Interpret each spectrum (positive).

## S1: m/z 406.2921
strong (>30%): 406.288 [precursor] 136.037 [C7H6NO2+]
medium (5-30%): 388.277 262.157 220.104 206.080 [C11H12NO3+] 154.048 [C7H8NO3+] 123.044 [C7H7O2+] 110.062 108.043 [C6H6NO+]
Assignment: Tentative composition C24H40NO4+. Retention 8.9 min.

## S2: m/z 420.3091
strong (>30%): 420.312 [precursor] 136.040 [C7H6NO2+]
medium (5-30%): 402.290 193.083 [C11H13O3+] 154.051 138.051 137.041 110.061 [C6H8NO+] 108.045 [C6H6NO+] 97.101 [C7H13+]
Assignment: C25H42NO4+; most likely C25H41NO4 as [M+H]+. No structure assigned. Likely class: Benzene and substituted derivatives. Retention 9.3 min.

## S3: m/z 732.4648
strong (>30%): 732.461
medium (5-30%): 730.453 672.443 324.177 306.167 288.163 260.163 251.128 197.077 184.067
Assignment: Mass differences fit C2H4O2 to 672.443. No formula scored well. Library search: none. Retention 9.5 min.

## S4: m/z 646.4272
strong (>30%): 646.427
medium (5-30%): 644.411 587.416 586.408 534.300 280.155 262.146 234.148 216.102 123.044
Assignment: Mass differences fit C2H4O2 to 586.408. Low-mass fragments fit 123.044 C7H7O2+. No formula scored well. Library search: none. Retention 9.5 min.

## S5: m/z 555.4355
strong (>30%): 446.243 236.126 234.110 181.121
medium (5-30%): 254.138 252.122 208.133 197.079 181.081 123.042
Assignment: Candidate ion formulas, none certain: C31H59N2O6+ 0.10. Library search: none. Retention 9.6 min.

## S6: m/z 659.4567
strong (>30%): 659.456 [precursor]
medium (5-30%): 600.435 599.437 [C34H60N2NaO5+ loss of C2H4O2] 577.443 548.335 547.330 [C28H48N2NaO7+] 465.328 353.206 269.144 [C11H22N2NaO4+] 223.145
Assignment: Tentative composition C36H64N2NaO7+. The call may need more than this one scan. Retention 9.7 min.

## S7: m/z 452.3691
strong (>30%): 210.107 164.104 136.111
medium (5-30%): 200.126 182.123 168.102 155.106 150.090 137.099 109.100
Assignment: No formula scored well. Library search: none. Retention 9.7 min.

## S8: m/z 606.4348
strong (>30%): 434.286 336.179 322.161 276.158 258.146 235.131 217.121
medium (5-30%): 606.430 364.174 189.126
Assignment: Candidate ion formulas, none certain: C35H60NO7+ 0.54. Assuming C35H60NO7+: assigned ions: 434.286 C25H40NO5+, 364.174 C19H26NO6+, 336.179 C18H26NO5+, 322.161 C17H24NO5+, 276.158 C16H22NO3+, 258.146 C16H20NO2+, 235.131 C14H19O3+, 217.121 C14H17O2+, 189.126 C13H17O+. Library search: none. Retention 9.9 min.

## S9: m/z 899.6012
strong (>30%): 899.600 [precursor] 219.173 [C15H23O+]
medium (5-30%): 593.396 [C41H53O3+]
weak (<5%): 681.436 [C41H61O8+] 594.410 537.351 [C34H49O5+] 383.241 [C21H35O6+] 347.179 [C27H23+] 224.100 220.179
Assignment: Tentative composition C56H83O9+. Retention 10.0 min.
Structure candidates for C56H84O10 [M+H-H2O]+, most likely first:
CC(C)(C)c1cc(CCC(=O)OCC(CO)(COC(=O)CCc2cc(C(C)(C)C)c(O)c(C(C)(C)C)c2)COC(=O)CCc2cc(C(C)(C)C)c(O)c(C(C)(C)C)c2)cc(C(C)(C)C)c1O 0.32
not listed 0.68

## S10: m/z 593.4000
strong (>30%): 593.398 [precursor] 591.384 213.075 [C10H13O5+]
medium (5-30%): 533.379 [C30H54NaO6+ loss of C2H4O2] 481.278 [C24H42NaO8+] 479.256 [C24H40NaO8+] 421.248 229.071 [C10H13O6+] 211.059 [C10H11O5+] 195.066 [C10H11O4+]
Assignment: Tentatively tris(2-ethylhexyl) 2-acetyloxypropane-1,2,3-tricarboxylate, CCCCC(CC)COC(=O)CC(CC(=O)OCC(CC)CCCC)(OC(C)=O)C(=O)OCC(CC)CCCC (C32H58O8, [M+Na]+). A better scan would help confirm this. Retention 10.0 min.
Structure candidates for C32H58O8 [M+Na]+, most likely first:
tris(2-ethylhexyl) 2-acetyloxypropane-1,2,3-tricarboxylate, CCCCC(CC)COC(=O)CC(CC(=O)OCC(CC)CCCC)(OC(C)=O)C(=O)OCC(CC)CCCC 0.53
CC(=O)OC(CC(=O)OCCCCCC(C)C)(CC(=O)OCCCCCC(C)C)C(=O)OCCCCCC(C)C 0.05
not listed 0.42

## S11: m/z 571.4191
strong (>30%): 213.073 [C10H13O5+]
medium (5-30%): 214.080 195.064 [C10H11O4+] 193.048 [C10H9O4+] 185.077 167.069 [C9H11O3+] 139.076 [C8H11O2+] 123.114 123.041 121.066
Assignment: C32H59O8+; most likely C32H58O8 as [M+H]+. No structure assigned. Another ion of the same compound would help confirm this. Retention 10.0 min.

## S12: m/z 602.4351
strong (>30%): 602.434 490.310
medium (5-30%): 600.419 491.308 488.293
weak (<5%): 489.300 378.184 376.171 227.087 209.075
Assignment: Candidate ion formulas, none certain: C31H60N3O8+ 0.13. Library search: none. Retention 10.3 min.

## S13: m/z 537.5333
strong (>30%): 282.279 [C18H36NO+]
medium (5-30%): 421.174 378.293 335.179 299.306 [C18H39N2O+] 283.283 281.291 209.078 149.134 137.055
Assignment: Tentative composition C34H69N2O2+. Retention 10.5 min.
Structure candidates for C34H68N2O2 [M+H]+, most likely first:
N-[2-(hexadecanoylamino)ethyl]hexadecanamide, CCCCCCCCCCCCCCCC(=O)NCCNC(=O)CCCCCCCCCCCCCCC 0.25
2-hexyl-N-[2-(2-hexyldecanoylamino)ethyl]decanamide, CCCCCCCCC(CCCCCC)C(=O)NCCNC(=O)C(CCCCCC)CCCCCCCC 0.03
not listed 0.72

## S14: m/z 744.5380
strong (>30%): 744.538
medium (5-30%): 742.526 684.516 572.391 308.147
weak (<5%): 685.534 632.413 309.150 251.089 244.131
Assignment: Mass differences fit C2H4O2 to 684.516. Candidate ion formulas, none certain: C44H74NO8+ 0.26. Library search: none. Retention 11.1 min.

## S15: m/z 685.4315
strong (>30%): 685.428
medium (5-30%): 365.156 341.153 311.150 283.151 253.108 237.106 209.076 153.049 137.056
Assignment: Tentative composition C42H63NaO4P+. Another ion of the same compound would help confirm this. Retention 12.8 min.

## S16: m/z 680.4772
strong (>30%): 663.447 [C42H64O4P+ loss of NH3] 608.386 [C37H55NO4P+ loss of C5H12] 607.386 [C38H56O4P+ loss of C4H11N] 552.328 551.324 [C34H48O4P+] 495.261 [C30H40O4P+]
medium (5-30%): 664.446 [C41H63NO4P+ loss of CH4] 496.262 439.210 124.054
Assignment: Tentative composition C42H67NO4P+. Likely class: Organic phosphoric acids and derivatives. Retention 12.8 min.

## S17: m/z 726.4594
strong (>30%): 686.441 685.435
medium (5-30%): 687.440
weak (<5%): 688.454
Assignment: Candidate ion formulas, none certain: C35H68NO14+ 0.20. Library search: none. Retention 13.0 min.

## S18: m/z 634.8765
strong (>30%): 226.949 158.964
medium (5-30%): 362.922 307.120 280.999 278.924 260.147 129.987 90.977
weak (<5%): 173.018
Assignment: Reads as inorganic or metal-containing ion. Retention 13.2 min.

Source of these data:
Acquired on: maXis
Study design: Fecal sample LC-MS/MS data from patients with varying inflammatory bowel disease severity.
Run type: blank
Title: IBD Severity
Tags: IBD
